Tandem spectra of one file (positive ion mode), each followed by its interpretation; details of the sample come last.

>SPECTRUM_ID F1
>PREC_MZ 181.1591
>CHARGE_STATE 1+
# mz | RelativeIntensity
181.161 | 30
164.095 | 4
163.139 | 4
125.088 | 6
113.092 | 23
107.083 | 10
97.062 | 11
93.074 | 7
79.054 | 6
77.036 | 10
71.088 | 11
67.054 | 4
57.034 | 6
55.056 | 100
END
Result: Peaks explained: 79.054 C6H7+, 67.054 C5H7+, 57.034 C3H5O+. Best ion formula, uncertain: C12H21O+. Much of the strong signal is not assigned to this ion. Eluted at 1218 s.

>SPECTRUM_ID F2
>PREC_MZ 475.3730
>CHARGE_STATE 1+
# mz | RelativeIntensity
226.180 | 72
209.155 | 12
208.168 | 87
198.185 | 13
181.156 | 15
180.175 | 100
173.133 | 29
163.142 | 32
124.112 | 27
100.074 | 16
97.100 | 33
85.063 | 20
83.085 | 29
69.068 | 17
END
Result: Fragments with one fitting formula: 124.112 C8H14N+, 97.100 C7H13+, 83.085 C6H11+. Eluted at 1216 s.

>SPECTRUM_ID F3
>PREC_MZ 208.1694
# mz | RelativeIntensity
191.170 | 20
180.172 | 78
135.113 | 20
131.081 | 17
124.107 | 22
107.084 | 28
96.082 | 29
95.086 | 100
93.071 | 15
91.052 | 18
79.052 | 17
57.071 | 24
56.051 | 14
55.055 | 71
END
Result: Best ion formula, uncertain: C13H22NO+. Eluted at 1213 s.

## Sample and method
Organism or sample type: Vibrio cholerae
Instrument: 6530A Q-TOF LC/MS
Strain: O1 El Tor A1552 smooth variant
Medium: Lysogeny Broth
Data set: Vibrio cholerae in planktonic and biofilm growth modes exposed to Ag nanoparticles
